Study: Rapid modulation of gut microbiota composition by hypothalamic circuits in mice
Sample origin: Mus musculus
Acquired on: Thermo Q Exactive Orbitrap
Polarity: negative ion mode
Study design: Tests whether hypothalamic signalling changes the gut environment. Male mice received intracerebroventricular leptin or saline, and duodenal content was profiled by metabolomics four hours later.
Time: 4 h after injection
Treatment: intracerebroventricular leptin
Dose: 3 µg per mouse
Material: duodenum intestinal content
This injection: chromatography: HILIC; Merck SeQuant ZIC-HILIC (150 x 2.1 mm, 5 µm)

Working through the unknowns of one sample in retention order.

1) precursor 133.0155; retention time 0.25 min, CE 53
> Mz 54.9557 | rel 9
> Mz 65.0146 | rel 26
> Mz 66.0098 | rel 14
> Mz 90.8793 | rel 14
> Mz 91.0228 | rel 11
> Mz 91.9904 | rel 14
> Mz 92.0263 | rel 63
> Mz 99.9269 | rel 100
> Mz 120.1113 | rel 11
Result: Ion formula probably C5HN4O-. Some main peaks are unassigned, so the spectrum may be mixed. The spectrum may be mixed.

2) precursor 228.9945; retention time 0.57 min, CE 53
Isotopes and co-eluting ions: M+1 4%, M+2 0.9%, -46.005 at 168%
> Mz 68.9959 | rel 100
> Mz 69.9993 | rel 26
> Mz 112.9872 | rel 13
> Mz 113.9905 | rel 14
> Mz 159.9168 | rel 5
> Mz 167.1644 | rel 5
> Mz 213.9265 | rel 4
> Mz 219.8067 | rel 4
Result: Composition C4H3F6O4-; not identified further. Class: Organooxygen compounds. A better scan would help confirm this. Estimated probability 0.97.
Assigned peaks: 68.9959 = CF3-

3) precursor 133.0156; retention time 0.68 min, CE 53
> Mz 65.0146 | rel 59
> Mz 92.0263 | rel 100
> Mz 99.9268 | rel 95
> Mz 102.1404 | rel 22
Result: Ion formula probably C5HN4O-. Some main peaks are unassigned, so the spectrum may be mixed. The spectrum may be mixed.

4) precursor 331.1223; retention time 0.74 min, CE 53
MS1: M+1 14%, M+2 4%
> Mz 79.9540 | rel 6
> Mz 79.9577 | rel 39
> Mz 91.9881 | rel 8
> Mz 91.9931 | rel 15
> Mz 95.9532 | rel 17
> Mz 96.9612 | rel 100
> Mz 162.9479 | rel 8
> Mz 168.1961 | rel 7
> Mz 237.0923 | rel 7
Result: Composition C15H23O6S-; not identified further. A better scan would help confirm this.

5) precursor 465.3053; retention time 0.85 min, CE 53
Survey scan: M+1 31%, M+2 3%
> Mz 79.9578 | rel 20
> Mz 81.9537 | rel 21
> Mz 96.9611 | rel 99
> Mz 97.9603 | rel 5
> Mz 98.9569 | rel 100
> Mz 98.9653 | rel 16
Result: Ion formula probably C27H45O4S-. Some main peaks are unassigned, so the spectrum may be mixed.

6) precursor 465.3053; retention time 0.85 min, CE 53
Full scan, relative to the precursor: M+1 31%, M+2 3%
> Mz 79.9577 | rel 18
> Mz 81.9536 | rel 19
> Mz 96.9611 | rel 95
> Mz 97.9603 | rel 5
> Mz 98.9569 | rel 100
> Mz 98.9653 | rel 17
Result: Ion formula probably C27H45O4S-. Some main peaks are unassigned, so the spectrum may be mixed.

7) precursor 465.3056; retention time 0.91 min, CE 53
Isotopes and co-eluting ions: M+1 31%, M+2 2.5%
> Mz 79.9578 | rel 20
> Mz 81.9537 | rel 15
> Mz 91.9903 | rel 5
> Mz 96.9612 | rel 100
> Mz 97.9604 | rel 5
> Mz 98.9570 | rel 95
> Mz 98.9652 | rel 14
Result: Tentatively cholesterol sulfate, CC(C)CCCC(C)C1CCC2C3CC=C4CC(OS(=O)(=O)O)CCC4(C)C3CCC12C (C27H46O4S, [M-H]-). Some main peaks are unassigned, so the spectrum may be mixed.

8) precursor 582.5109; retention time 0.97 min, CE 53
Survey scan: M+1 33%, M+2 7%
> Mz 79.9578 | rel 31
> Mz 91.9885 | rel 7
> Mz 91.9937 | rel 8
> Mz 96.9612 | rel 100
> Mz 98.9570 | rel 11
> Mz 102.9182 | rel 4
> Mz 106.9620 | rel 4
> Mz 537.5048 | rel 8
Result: Likely inorganic or metal-containing ion. Estimated probability 0.80.

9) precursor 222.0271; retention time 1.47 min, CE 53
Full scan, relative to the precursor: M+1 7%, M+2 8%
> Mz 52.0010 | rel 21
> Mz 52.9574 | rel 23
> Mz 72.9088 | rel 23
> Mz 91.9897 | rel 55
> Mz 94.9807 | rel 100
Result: Likely inorganic or metal-containing ion. Estimated probability 0.65.

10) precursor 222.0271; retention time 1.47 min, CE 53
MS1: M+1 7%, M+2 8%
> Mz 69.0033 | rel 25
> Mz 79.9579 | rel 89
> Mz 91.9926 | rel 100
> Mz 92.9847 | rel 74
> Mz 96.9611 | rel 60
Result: Likely inorganic or metal-containing ion. Estimated probability 0.80.

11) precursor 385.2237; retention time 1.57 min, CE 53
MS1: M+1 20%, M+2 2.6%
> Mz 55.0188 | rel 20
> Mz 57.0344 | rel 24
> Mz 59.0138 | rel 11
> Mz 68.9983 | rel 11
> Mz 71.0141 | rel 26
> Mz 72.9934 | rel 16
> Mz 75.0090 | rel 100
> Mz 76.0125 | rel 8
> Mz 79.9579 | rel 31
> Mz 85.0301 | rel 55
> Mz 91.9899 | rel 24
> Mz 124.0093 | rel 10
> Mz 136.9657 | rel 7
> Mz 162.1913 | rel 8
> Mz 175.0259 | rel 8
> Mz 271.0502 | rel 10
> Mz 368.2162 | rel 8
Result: Ion formula probably C20H33O7-. Estimated probability 0.67.
Assigned peaks: 175.0259 = C6H7O6-; 85.0301 = C4H5O2-; 75.0090 = C2H3O3-; 72.9934 = C2HO3-; 71.0141 = C3H3O2-; 68.9983 = C3HO2-; 59.0138 = C2H3O2-; 57.0344 = C3H5O-; 55.0188 = C3H3O-

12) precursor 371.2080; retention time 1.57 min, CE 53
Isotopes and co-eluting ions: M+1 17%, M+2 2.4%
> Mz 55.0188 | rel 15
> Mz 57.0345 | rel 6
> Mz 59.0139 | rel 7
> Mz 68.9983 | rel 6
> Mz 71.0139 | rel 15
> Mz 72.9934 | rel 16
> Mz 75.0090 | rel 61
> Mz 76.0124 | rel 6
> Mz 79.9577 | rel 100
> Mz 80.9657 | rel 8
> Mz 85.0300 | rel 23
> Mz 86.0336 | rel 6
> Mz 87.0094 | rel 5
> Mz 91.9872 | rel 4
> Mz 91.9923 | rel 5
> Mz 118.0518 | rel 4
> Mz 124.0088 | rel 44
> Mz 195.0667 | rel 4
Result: Ion formula probably C19H31O7-. A better scan would help confirm this. Some main peaks are unassigned, so the spectrum may be mixed.

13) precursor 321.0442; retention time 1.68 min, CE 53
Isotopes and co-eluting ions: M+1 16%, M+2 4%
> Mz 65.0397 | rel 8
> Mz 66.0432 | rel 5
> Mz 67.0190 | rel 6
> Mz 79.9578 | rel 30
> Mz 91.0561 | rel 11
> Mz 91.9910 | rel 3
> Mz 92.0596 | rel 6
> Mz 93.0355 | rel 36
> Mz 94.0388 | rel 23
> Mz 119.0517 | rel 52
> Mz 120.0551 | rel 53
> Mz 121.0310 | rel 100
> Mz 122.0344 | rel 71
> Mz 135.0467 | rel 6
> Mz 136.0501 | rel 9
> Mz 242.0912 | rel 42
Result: Ion C15H13O6S-, likely [M-H]- of C15H14O6S; structure open.

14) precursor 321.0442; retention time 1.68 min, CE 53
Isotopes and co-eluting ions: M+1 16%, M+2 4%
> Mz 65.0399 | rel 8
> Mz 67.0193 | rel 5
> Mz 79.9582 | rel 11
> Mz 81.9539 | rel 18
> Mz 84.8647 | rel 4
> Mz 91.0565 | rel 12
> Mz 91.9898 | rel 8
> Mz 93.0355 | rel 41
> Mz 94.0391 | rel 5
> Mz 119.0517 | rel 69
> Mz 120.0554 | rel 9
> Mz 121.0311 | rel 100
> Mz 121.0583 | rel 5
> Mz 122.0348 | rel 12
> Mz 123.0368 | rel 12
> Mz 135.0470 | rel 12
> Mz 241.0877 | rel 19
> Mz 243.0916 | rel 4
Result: Ion formula probably C15H13O6S-. A better scan would help confirm this. Some main peaks are unassigned, so the spectrum may be mixed.

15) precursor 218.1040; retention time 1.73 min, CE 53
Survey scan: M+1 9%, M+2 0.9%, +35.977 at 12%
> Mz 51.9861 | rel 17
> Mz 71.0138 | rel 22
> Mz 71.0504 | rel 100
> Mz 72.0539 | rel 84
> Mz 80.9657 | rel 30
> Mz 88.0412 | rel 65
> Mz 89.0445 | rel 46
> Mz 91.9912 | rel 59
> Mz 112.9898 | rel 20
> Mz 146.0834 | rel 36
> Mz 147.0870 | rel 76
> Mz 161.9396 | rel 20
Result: Likely pantothenic acid, CC(C)(CO)C(O)C(=O)NCCC(=O)O (C9H17NO5, [M-H]-).

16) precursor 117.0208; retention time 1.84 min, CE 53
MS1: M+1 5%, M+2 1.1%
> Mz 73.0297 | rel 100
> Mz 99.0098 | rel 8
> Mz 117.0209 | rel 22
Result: Likely inorganic or metal-containing ion. A better scan would help confirm this. Estimated probability 0.78.

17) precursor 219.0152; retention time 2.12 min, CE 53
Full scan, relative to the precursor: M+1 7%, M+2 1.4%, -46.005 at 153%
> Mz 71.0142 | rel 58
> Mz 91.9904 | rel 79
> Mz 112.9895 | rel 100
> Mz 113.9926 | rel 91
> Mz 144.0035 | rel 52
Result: Ion formula probably C7H7O8-. This ion alone may not settle the call.

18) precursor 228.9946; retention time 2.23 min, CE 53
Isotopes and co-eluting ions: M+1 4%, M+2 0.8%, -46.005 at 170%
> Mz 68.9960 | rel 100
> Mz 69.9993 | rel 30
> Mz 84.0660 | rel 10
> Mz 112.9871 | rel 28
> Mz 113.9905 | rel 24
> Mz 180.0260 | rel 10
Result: Composition C4H3F6O4-; not identified further. A better scan would help confirm this. Estimated probability 0.95.
Assigned peaks: 68.9960 = CF3-

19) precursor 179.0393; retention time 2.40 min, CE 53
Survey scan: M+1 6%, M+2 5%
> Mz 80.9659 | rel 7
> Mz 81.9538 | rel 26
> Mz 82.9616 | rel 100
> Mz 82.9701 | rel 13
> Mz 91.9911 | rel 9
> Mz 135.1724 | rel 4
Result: Likely inorganic or metal-containing ion. A better scan would help confirm this. Estimated probability 0.78.

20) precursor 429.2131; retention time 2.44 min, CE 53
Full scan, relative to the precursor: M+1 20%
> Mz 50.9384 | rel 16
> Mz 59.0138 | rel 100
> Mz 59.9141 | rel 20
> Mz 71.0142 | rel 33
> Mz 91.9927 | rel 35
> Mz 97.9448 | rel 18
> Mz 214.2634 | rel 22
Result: Ion formula probably C21H33O9-. A better scan would help confirm this. Estimated probability 0.77.
Assigned peaks: 71.0142 = C3H3O2-; 59.0138 = C2H3O2-

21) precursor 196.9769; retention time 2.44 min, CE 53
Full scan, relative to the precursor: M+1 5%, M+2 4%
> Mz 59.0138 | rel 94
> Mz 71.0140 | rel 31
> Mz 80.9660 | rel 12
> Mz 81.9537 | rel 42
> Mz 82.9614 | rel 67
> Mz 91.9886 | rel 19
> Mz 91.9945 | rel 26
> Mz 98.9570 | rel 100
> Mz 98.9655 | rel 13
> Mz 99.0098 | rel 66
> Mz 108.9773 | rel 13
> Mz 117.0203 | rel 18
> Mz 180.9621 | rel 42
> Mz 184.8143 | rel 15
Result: Losses from the precursor: SO3 to 117.0203. Low-mass fragments fit 71.0140 C3H3O2-, 59.0138 C2H3O2-.

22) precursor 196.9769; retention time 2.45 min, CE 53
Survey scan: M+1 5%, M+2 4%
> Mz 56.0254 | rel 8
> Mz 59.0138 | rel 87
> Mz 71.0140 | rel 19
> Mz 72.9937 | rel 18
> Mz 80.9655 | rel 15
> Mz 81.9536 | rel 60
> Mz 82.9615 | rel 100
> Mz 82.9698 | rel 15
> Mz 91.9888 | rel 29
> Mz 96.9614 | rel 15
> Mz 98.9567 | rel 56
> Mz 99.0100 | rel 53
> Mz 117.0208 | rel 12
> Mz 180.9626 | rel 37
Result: Losses from the precursor: SO3 to 117.0208. Low-mass fragments fit 72.9937 C2HO3-, 71.0140 C3H3O2-, 59.0138 C2H3O2-.

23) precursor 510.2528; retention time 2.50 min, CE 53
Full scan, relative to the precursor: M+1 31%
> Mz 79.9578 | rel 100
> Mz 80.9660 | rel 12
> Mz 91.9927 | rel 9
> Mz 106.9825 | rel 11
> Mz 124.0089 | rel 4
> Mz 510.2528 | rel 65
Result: Ion formula probably C26H40NO7S-. Class: Steroids and steroid derivatives. Estimated probability 0.68.
Assigned peaks: 510.2528 = precursor; 80.9660 = HO3S-

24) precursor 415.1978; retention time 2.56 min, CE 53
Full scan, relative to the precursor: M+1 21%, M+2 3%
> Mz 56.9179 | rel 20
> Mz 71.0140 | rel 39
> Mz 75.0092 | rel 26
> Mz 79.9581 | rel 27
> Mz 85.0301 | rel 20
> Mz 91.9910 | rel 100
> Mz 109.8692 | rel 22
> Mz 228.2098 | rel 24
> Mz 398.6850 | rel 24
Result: Ion C20H31O9-, likely [M-H]- of C20H32O9; structure open. A better scan would help confirm this. Estimated probability 0.86.
Assigned peaks: 85.0301 = C4H5O2-; 75.0092 = C2H3O3-; 71.0140 = C3H3O2-

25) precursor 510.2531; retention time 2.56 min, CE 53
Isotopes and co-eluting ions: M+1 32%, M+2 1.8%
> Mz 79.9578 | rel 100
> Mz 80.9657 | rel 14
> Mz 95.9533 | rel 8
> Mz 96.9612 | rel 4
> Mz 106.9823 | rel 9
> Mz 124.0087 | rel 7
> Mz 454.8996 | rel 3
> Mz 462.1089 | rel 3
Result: Ion formula probably C26H40NO7S-. Class: Steroids and steroid derivatives. Estimated probability 0.68.
Assigned peaks: 80.9657 = HO3S-
